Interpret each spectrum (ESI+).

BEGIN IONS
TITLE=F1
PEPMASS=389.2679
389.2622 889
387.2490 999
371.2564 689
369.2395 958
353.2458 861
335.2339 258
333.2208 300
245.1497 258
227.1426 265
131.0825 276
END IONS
Neutral losses: H2O to 371.2564, 2 H2O to 353.2458, 3 H2O to 335.2339. No formula scored well. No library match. Observed at 4.3 min.

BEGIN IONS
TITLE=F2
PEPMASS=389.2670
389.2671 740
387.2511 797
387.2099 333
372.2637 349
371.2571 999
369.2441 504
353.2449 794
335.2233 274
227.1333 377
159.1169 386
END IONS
Neutral losses: H2O to 371.2571, 2 H2O to 353.2449. Main product ions: 371.2571 C24H35O3+, 353.2449 C24H33O2+, 159.1169 C12H15+. The ion is C24H37O4+. Observed at 4.3 min.

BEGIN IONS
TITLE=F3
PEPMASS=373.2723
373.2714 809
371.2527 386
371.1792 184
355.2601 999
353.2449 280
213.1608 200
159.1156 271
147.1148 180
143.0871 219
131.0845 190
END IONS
Neutral losses: H2O to 355.2601. Assigned ions: 355.2601 C24H35O2+, 159.1156 C12H15+. Tentatively cholic acid, CC(CCC(=O)O)C1CCC2C3C(O)CC4CC(O)CCC4(C)C3CC(O)C12C or a related isomer (C24H40O5, [M+H-2H2O]+). Observed at 4.3 min.

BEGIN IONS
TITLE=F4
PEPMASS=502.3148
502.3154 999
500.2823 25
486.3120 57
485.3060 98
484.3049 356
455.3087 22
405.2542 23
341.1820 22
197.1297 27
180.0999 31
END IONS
Neutral losses: H2O to 484.3049. No formula scored well. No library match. Observed at 4.3 min.

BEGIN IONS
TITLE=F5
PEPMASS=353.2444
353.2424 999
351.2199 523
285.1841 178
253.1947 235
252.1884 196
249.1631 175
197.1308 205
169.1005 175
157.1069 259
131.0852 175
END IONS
Small ions: 169.1005 C13H13+, 131.0852 C10H11+. No formula scored well. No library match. Observed at 4.4 min.

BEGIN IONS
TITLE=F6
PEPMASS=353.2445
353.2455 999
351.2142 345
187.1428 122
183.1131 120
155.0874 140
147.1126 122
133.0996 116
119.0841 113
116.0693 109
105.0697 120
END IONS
The ion is C24H33O2+. This scan alone may not settle the call. Observed at 4.4 min.

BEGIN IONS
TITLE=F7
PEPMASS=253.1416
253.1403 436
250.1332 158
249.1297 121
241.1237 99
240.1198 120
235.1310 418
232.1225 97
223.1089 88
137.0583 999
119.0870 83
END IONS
Neutral losses: H2O to 235.1310. Ion formula probably C14H21O4+. This scan alone may not settle the call. Confidence 0.86. Observed at 4.5 min.

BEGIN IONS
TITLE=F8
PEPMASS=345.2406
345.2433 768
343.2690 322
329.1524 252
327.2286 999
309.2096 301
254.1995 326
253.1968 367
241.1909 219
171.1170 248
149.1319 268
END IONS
Neutral losses: H2O to 327.2286. Assigned ions: 327.2286 C22H31O2+, 171.1170 C13H15+, 149.1319 C11H17+. Ion formula probably C22H33O3+. Some main peaks are unassigned, so the spectrum may be mixed. Observed at 4.5 min.

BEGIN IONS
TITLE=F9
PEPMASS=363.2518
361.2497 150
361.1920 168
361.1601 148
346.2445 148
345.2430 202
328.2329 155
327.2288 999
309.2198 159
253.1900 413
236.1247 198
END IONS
Neutral losses: 2 H2O to 327.2288, 3 H2O to 309.2198. Peaks explained: 345.2430 C22H33O3+, 327.2288 C22H31O2+, 309.2198 C22H29O+. The ion is C22H35O4+. Observed at 4.5 min.

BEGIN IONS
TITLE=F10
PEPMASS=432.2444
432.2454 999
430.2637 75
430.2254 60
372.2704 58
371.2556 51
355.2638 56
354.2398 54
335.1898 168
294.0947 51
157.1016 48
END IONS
Small ions: 157.1016 C12H13+. No formula scored well. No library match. Observed at 4.5 min.

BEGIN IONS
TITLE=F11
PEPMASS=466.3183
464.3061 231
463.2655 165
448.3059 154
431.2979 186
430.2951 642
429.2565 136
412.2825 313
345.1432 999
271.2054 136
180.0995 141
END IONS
Neutral losses: H2O to 448.3059, 2 H2O to 430.2951. The ion is C26H44NO6+. This scan alone may not settle the call. Confidence 0.94. Observed at 4.5 min.

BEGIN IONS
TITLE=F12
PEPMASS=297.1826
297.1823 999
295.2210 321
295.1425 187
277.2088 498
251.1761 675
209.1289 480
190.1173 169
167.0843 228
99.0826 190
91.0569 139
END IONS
Neutral losses: CH2O2 to 251.1761. Ion formula probably C20H25O2+. This scan alone may not settle the call. Some main peaks are unassigned, so the spectrum may be mixed. Observed at 4.5 min.

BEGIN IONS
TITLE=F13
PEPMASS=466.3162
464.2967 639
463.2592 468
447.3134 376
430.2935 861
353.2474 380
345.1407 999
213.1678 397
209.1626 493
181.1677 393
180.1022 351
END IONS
Neutral losses: 2 H2O to 430.2935. The ion is C26H44NO6+. This scan alone may not settle the call. Some main peaks are unassigned, so the spectrum may be mixed. Observed at 4.6 min.

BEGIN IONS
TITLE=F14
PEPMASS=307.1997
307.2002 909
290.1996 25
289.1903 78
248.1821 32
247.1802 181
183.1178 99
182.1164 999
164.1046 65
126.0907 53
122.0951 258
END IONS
Neutral losses: C2H4O2 to 247.1802. Peaks explained: 289.1903 C17H25N2O2+, 247.1802 C15H23N2O+, 182.1164 C10H16NO2+, 122.0951 C8H12N+. Ion formula probably C17H27N2O3+. Confidence 0.51. Observed at 4.6 min.

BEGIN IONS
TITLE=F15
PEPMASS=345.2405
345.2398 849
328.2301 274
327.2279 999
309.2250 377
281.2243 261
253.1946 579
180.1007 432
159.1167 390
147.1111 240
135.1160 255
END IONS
Neutral losses: H2O to 327.2279, CH2O2 + H2O to 281.2243. Main product ions: 327.2279 C22H31O2+, 253.1946 C19H25+. C22H33O3+; most likely C22H32O3 as [M+H]+. No structure assigned. Observed at 4.6 min.

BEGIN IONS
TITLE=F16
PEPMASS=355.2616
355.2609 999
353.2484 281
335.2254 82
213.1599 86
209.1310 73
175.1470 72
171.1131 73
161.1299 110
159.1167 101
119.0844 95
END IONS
Main product ions: 209.1310 C16H17+, 175.1470 C13H19+, 159.1167 C12H15+, 119.0844 C9H11+. Ion formula probably C24H35O2+. Observed at 4.6 min.

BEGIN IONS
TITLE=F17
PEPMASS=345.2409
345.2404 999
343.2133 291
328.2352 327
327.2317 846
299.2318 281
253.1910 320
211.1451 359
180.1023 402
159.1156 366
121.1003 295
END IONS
Neutral losses: H2O to 327.2317. Fragment formulas: 327.2317 C22H31O2+, 159.1156 C12H15+, 121.1003 C9H13+. The ion is C22H33O3+. Some main peaks are unassigned, so the spectrum may be mixed. Observed at 4.6 min.

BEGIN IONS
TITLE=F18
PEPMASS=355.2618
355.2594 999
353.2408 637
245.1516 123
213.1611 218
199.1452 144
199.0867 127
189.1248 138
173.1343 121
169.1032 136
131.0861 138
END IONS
Ion formula probably C24H35O2+. Observed at 4.6 min.

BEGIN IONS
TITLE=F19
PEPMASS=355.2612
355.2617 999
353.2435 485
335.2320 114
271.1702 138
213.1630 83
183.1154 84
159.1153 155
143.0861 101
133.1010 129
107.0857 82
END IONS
Main product ions: 271.1702 C18H23O2+, 213.1630 C16H21+, 183.1154 C14H15+, 159.1153 C12H15+, 143.0861 C11H11+, 133.1010 C10H13+. The ion is C24H35O2+. Observed at 4.6 min.

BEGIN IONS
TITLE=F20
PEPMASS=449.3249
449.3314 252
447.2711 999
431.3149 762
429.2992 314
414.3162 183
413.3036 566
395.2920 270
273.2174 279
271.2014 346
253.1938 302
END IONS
Neutral losses: H2O to 431.3149, 2 H2O to 413.3036, 3 H2O to 395.2920. Peaks explained: 431.3149 C27H43O4+, 413.3036 C27H41O3+, 395.2920 C27H39O2+. The ion is C27H45O5+. Observed at 4.7 min.

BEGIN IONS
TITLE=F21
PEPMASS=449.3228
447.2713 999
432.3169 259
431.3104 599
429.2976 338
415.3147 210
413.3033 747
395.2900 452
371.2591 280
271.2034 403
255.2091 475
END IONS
Neutral losses: H2O to 431.3104, 2 H2O to 413.3033, 3 H2O to 395.2900. The ion is C27H45O5+. This scan alone may not settle the call. Confidence 0.91. Observed at 4.7 min.

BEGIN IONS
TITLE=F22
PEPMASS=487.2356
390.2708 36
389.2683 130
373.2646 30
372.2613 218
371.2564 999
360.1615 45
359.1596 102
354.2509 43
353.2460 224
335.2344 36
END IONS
Ion formula probably C24H39O8S+. This scan alone may not settle the call. Some main peaks are unassigned, so the spectrum may be mixed. Observed at 4.7 min.

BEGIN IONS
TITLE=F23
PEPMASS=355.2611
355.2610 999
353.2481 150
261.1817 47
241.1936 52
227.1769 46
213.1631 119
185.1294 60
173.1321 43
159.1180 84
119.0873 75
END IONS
The ion is C24H35O2+. Observed at 4.7 min.

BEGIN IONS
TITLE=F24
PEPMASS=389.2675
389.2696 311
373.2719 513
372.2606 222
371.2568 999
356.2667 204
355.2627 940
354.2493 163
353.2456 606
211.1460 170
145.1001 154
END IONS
Neutral losses: H2O to 371.2568, 2 H2O to 353.2456. Main product ions: 371.2568 C24H35O3+, 353.2456 C24H33O2+. The ion is C24H37O4+. Possibly formed in the source. Observed at 4.7 min.

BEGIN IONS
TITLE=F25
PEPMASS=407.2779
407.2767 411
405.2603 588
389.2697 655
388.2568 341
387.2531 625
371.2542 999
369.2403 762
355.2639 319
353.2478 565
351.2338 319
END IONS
Neutral losses: 2 H2O to 371.2542, 3 H2O to 353.2478. Fragments: 389.2697 C24H37O4+, 371.2542 C24H35O3+, 353.2478 C24H33O2+. The ion is C24H39O5+. Observed at 4.8 min.

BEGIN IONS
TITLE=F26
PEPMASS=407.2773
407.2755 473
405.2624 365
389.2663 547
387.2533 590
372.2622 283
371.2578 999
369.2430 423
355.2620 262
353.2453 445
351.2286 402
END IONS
Neutral losses: H2O to 389.2663, 2 H2O to 371.2578, 3 H2O to 353.2453. Fragment formulas: 389.2663 C24H37O4+, 371.2578 C24H35O3+, 353.2453 C24H33O2+. The ion is C24H39O5+. Observed at 4.8 min.

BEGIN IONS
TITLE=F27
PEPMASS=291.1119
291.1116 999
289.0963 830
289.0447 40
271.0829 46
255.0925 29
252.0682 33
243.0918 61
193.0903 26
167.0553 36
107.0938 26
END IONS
Ion formula probably C18H15N2O2+. Observed at 4.9 min.

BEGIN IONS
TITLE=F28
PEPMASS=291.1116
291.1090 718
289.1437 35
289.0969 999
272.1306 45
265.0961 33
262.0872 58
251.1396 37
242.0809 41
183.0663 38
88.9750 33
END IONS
Ion formula probably C18H15N2O2+. Observed at 4.9 min.

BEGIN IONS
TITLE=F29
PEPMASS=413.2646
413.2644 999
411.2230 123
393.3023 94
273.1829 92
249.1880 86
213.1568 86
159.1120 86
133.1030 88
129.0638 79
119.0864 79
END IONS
Ion formula probably C24H38NaO4+. This scan alone may not settle the call. Observed at 4.9 min.

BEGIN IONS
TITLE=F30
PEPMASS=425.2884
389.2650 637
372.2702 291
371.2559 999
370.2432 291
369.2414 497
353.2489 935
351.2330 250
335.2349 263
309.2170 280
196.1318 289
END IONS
Neutral losses: 2 H2O to 389.2650, 3 H2O to 371.2559. Assigned ions: 389.2650 C24H37O4+, 371.2559 C24H35O3+, 353.2489 C24H33O2+, 335.2349 C24H31O+. [M+H]+ of C24H40O6; probably CC(CCC(=O)O)C1CCC2C3C(O)C(O)C4CC(O)CCC4(C)C3CC(O)C12C or a near isomer. Observed at 4.9 min.

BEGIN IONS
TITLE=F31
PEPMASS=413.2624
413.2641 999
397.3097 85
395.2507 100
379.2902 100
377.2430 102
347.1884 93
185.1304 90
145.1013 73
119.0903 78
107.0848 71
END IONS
Neutral losses: H2O to 395.2507, 2 H2O to 377.2430. Ion formula probably C24H38NaO4+. This scan alone may not settle the call. Observed at 4.9 min.

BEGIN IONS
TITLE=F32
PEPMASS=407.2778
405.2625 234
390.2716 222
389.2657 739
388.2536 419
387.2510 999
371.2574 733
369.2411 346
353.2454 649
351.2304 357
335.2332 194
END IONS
Neutral losses: H2O to 389.2657, 2 H2O to 371.2574, 3 H2O to 353.2454. Assigned ions: 389.2657 C24H37O4+, 371.2574 C24H35O3+, 353.2454 C24H33O2+, 335.2332 C24H31O+. The ion is C24H39O5+. Observed at 4.9 min.

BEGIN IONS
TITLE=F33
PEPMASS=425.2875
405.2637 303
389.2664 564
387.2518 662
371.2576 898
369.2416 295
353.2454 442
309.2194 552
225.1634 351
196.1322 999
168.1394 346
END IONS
Neutral losses: 2 H2O to 389.2664, 3 H2O to 371.2576. The ion is C24H41O6+. This scan alone may not settle the call. Observed at 4.9 min.

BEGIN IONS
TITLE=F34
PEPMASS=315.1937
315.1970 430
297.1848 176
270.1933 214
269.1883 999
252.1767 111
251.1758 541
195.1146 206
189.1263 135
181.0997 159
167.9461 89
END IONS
Neutral losses: CH2O2 to 269.1883, CH2O2 + H2O to 251.1758. C20H27O3+; most likely C20H26O3 as [M+H]+. No structure assigned. Confidence 0.80. Observed at 5.0 min.

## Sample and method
Organism or sample type: Mus musculus
MS platform: maXis
Preparation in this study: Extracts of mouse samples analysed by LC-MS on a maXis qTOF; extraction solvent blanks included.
This injection: genotype: IgHEL transgenic; model: STAM
Title: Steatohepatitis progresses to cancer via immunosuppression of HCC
Keywords: HCC, NAFLD, NASH
MassIVE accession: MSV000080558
